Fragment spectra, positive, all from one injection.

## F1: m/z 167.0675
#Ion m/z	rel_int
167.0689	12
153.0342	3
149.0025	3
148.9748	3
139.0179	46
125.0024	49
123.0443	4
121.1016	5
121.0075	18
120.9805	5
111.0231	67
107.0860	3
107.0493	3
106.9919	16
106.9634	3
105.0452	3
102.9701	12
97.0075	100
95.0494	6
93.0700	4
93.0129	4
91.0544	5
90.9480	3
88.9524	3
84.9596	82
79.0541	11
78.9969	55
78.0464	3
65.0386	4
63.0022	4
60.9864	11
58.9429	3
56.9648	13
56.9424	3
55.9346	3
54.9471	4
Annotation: Ion formula C7H12NaO3+; adduct and structure open. Another ion of the same compound would help confirm this. Much of the strong signal is not assigned to this ion. Eluted at 2.2 min. Energy setting: 60.

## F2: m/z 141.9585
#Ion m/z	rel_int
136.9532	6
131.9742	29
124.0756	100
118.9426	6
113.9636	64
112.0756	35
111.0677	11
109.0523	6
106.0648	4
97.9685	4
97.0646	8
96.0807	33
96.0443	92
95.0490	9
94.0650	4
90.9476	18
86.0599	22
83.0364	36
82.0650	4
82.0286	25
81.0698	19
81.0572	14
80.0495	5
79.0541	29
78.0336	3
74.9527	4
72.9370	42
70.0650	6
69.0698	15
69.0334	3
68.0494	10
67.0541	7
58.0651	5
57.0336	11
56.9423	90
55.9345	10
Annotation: Reads as iron adduct ion (FeC3H4NO2+). A better scan would help confirm this. Eluted at 2.1 min. Energy setting: 60.

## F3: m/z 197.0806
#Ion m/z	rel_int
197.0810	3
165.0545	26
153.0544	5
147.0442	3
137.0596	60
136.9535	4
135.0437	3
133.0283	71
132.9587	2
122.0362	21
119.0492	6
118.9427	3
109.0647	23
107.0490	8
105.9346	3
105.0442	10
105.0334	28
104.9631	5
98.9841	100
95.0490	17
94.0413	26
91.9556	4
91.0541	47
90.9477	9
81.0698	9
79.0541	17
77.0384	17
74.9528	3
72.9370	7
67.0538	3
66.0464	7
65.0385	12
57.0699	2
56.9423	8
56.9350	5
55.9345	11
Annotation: Ion formula C10H13O4+; adduct and structure open. Eluted at 2.2 min. Energy setting: 60.
Candidates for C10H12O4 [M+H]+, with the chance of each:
4-[(E)-2-hydroxyethenyl]-2,6-dimethoxyphenol, COc1cc(C=CO)cc(OC)c1O, p=0.21
COC=Cc1cc(O)c(O)c(OC)c1 (in silico), p=0.03
something else, p=0.76
Peak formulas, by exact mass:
65.0385 C5H5+ (loss of C5H8O4)
77.0384 C6H5+ (loss of C4H8O4)
79.0541 C6H7+ (loss of C4H6O4)
81.0698 C6H9+ (loss of C4H4O4)
91.0541 C7H7+ (loss of C3H6O4)
94.0413 C6H6O+•
95.0490 C6H7O+ (loss of C4H6O3)
105.0334 C7H5O+ (loss of C3H8O3)
107.0490 C7H7O+ (loss of C3H6O3)
109.0647 C7H9O+ (loss of C3H4O3)
119.0492 C8H7O+ (loss of C2H6O3)
122.0362 C7H6O2+•
133.0283 C8H5O2+ (loss of C2H8O2)
137.0596 C8H9O2+ (loss of C2H4O2)
153.0544 C8H9O3+ (loss of C2H4O)
165.0545 C9H9O3+ (loss of CH4O)
197.0810 precursor

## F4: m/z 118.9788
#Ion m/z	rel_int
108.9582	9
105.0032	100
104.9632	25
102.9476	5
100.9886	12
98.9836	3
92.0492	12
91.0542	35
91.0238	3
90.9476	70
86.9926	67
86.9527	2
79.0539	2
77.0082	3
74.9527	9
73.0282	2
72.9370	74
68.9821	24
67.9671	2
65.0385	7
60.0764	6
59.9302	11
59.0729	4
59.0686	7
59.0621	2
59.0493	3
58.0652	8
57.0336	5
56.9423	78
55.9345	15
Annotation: Losses from the precursor: C2H4 to 90.9476, C2H6O to 72.9370. The spectrum may be mixed. Eluted at 2.2 min. Energy setting: 60.

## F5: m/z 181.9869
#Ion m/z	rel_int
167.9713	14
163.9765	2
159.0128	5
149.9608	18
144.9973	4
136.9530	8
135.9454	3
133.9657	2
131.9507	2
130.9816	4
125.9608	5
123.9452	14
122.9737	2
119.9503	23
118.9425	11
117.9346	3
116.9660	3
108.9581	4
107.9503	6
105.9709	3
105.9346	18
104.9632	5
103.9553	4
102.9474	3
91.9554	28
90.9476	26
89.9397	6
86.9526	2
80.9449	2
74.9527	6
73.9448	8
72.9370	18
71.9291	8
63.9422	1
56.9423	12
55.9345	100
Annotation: Reads as inorganic or metal-containing ion. Eluted at 2.2 min. Energy setting: 60.

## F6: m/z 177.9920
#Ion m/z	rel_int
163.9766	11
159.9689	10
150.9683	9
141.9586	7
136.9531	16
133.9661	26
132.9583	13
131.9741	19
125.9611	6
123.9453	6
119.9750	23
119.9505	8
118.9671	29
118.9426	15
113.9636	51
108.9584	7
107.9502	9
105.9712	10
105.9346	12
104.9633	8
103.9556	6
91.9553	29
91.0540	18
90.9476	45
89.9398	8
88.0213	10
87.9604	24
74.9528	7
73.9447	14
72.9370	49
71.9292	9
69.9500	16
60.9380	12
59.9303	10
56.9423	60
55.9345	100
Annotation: Reads as inorganic or metal-containing ion. The spectrum may be mixed. Eluted at 2.4 min. Energy setting: 60.

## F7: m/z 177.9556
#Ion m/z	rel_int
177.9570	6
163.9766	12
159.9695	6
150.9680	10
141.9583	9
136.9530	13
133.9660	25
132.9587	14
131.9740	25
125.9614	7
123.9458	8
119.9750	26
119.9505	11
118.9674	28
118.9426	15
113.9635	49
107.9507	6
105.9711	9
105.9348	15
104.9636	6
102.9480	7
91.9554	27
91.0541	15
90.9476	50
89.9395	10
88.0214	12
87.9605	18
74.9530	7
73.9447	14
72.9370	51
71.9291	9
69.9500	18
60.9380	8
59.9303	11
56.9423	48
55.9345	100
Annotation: Reads as inorganic or metal-containing ion. The spectrum may be mixed. Eluted at 2.4 min. Energy setting: 60.

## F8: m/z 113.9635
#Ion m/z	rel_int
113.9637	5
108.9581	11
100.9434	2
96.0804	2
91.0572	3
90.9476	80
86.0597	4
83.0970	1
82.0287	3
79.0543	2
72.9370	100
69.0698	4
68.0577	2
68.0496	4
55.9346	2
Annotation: Reads as iron adduct ion (FeC2H4NO+). Eluted at 2.4 min. Energy setting: 60.

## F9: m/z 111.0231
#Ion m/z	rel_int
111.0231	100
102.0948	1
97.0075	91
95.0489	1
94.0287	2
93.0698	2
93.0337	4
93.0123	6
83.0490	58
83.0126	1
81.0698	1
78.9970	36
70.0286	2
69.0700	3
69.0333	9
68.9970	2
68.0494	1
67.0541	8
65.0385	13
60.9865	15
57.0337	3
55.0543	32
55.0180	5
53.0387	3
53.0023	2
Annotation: Losses from the precursor: CH4O to 78.9970. The spectrum may be mixed. Eluted at 2.2 min. Energy setting: 60.

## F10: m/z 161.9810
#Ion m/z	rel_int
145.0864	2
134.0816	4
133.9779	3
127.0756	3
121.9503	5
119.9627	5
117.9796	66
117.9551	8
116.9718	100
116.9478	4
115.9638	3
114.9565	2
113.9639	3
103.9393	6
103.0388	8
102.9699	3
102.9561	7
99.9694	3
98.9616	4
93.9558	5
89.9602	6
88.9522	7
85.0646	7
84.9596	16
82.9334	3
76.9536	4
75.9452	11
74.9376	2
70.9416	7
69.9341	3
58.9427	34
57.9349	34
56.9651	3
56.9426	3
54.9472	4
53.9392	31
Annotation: Reads as inorganic or metal-containing ion. The spectrum may be mixed. Eluted at 2.1 min. Energy setting: 60.

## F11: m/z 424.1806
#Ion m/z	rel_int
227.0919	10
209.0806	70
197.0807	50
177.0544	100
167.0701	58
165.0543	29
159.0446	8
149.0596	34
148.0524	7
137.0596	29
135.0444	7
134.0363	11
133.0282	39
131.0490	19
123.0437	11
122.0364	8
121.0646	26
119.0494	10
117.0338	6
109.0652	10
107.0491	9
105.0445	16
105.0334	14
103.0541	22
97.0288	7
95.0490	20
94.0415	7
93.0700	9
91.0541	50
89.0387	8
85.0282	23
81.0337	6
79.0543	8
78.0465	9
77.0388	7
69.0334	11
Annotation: [M+NH4]+ of C17H26O11; a weak lead is COc1cc(C(O)C(CO)OC2OC(CO)C(O)C(O)C2O)cc(OC)c1O or something close to it. Eluted at 2.2 min. Energy setting: 60.
Peak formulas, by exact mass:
69.0334 C4H5O+
77.0388 C6H5+
79.0543 C6H7+
81.0337 C5H5O+
85.0282 C4H5O2+
89.0387 C7H5+
91.0541 C7H7+
93.0700 C7H9+
95.0490 C6H7O+
97.0288 C5H5O2+
103.0541 C8H7+
105.0334 C7H5O+
107.0491 C7H7O+
109.0652 C7H9O+
117.0338 C8H5O+
119.0494 C8H7O+
121.0646 C8H9O+
123.0437 C7H7O2+
131.0490 C9H7O+
133.0282 C8H5O2+
134.0363 C8H6O2+•
135.0444 C8H7O2+
137.0596 C8H9O2+
149.0596 C9H9O2+
159.0446 C10H7O2+
165.0543 C9H9O3+
167.0701 C9H11O3+
177.0544 C10H9O3+
197.0807 C10H13O4+
209.0806 C11H13O4+
227.0919 C11H15O5+ (loss of C6H15NO6)

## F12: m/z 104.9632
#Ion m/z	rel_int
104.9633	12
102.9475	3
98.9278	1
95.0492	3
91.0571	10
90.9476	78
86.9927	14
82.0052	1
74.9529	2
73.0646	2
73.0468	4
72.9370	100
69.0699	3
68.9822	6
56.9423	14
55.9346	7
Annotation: Reads as inorganic or metal-containing ion. Eluted at 2.3 min. Energy setting: 60.

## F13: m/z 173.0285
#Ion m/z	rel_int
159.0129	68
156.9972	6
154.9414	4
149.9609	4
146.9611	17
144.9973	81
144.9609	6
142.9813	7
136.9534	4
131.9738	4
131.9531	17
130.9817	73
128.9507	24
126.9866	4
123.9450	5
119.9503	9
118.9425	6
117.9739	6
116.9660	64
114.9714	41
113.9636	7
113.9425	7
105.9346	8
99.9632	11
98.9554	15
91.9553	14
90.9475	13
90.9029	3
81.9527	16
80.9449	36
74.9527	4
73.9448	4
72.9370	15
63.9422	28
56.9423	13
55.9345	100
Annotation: Reads as inorganic or metal-containing ion. The spectrum may be mixed. Eluted at 2.2 min. Energy setting: 60.

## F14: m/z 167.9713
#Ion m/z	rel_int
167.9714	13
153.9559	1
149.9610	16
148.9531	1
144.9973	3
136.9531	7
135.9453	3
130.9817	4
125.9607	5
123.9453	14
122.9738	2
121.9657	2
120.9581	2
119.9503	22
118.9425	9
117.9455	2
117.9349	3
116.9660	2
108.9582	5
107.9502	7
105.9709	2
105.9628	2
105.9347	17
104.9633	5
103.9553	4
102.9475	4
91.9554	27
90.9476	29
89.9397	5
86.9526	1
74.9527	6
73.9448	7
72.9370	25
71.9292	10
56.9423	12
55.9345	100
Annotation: Reads as inorganic or metal-containing ion. Eluted at 2.2 min. Energy setting: 60.

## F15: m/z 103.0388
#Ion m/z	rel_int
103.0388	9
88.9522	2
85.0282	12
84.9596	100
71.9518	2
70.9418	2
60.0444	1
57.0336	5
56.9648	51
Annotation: C4H7O3+; most likely C4H6O3 as [M+H]+. No structure assigned. Much of the strong signal is not assigned to this ion. The spectrum may be mixed. Eluted at 2.2 min. Energy setting: 60.

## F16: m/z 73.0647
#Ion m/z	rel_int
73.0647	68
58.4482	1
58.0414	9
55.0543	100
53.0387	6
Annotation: C4H9O+; most likely C4H8O as [M+H]+. No structure assigned. Class: Organooxygen compounds. Eluted at 2.2 min. Energy setting: 60.
Candidates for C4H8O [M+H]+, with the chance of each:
Butanone, CCC(C)=O, p=0.30
2-methylpropanal, CC(C)C=O, p=0.11
something else, p=0.59
Peak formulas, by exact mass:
55.0543 C4H7+ (loss of H2O)
73.0647 precursor

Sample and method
MS platform: Thermo Q Exactive Orbitrap
Run details: run type: pooled QC; method: positive mode; material: Plant; chromatography: Reversed phase; ACQUITY UPLC BEH C18 (100 x 2.1mm,1.7um)
Study: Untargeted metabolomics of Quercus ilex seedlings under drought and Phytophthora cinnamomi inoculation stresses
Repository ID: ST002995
